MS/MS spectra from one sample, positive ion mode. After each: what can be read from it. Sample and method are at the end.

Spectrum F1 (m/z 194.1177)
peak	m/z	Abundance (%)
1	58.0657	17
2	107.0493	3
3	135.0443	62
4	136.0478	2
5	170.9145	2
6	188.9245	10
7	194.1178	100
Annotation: [M]+ of C11H16NO2; a weak lead is (4-carboxyphenyl)methyl-trimethylazanium, C[N+](C)(C)Cc1ccc(C(=O)O)cc1 or something close to it. Elutes at 0.0 min.
Ranked candidates for C11H16NO2 [M]+: 34% (4-carboxyphenyl)methyl-trimethylazanium, C[N+](C)(C)Cc1ccc(C(=O)O)cc1; 6% (3-carboxyphenyl)methyl-trimethylazanium, C[N+](C)(C)Cc1cccc(C(=O)O)c1; 60% none of these
Annotated peaks: 58.0657 C3H8N+ loss of C8H8O2; 107.0493 C7H7O+ loss of C4H9NO; 135.0443 C8H7O2+ loss of C3H9N; 194.1178 precursor

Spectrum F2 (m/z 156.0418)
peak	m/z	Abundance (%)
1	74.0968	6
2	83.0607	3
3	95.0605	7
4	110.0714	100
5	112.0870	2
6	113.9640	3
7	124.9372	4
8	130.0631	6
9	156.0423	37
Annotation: Unknown. Elutes at 0.2 min.

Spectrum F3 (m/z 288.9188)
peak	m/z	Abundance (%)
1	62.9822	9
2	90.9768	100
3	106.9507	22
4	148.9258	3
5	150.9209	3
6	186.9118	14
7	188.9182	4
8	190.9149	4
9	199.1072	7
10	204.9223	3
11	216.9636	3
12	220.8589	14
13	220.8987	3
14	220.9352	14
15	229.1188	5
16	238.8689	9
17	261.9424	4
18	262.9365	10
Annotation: Reads as inorganic or metal-containing ion. Elutes at 0.2 min.

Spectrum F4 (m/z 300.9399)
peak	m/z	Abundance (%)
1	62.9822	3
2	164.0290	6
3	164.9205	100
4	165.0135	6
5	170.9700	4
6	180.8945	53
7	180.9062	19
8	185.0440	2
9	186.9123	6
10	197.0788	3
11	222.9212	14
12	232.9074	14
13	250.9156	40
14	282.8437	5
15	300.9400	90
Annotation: Reads as inorganic or metal-containing ion. Elutes at 0.2 min.

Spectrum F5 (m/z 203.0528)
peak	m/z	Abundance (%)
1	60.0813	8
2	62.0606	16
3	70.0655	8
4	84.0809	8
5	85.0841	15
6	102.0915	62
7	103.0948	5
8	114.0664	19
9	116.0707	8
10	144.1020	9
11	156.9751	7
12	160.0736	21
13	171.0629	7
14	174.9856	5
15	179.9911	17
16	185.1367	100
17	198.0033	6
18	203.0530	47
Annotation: Ion formula probably C6H12NaO6+. A better scan would help confirm this. Elutes at 0.2 min.

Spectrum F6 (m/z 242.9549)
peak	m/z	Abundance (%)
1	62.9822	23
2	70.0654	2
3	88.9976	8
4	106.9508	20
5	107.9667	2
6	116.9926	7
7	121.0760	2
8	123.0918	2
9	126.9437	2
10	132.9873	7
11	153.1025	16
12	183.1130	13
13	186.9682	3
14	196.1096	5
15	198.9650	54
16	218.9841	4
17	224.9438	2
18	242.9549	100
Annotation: Reads as inorganic or metal-containing ion. Elutes at 0.3 min.

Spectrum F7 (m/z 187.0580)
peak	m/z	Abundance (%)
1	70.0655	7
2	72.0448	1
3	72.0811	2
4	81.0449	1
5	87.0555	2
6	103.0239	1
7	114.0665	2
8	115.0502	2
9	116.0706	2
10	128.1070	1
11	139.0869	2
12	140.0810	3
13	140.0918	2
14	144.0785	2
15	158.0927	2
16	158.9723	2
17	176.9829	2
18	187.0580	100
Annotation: Low-mass fragments fit 115.0502 C4H7N2O2+, 114.0665 C4H8N3O+, 81.0449 C4H5N2+. Elutes at 0.3 min.

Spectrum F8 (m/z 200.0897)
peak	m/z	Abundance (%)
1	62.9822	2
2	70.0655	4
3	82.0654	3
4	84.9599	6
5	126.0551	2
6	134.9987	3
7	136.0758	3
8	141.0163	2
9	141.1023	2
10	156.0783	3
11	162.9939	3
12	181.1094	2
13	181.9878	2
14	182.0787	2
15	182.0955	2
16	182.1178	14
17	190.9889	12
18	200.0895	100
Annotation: Losses from the precursor: H2O to 182.0787, C3H9N to 141.0163. Low-mass fragments fit 126.0551 C6H8NO2+, 70.0655 C4H8N+. Possible markers: 70.0655 (proline immonium). Elutes at 0.3 min.

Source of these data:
Organism or sample type: Homo sapiens
Mass spectrometer: Q Exactive
Study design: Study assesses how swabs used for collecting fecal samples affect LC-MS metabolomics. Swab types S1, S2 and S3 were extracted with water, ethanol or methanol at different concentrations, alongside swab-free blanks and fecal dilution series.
Run details: material: feces; method: C18 RP-UHPLC Q Exactive positive; extract: 50% methanol; swab type: S1
Study: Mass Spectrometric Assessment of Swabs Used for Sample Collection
Tags: Swab, metabolomics, GNPS, feces
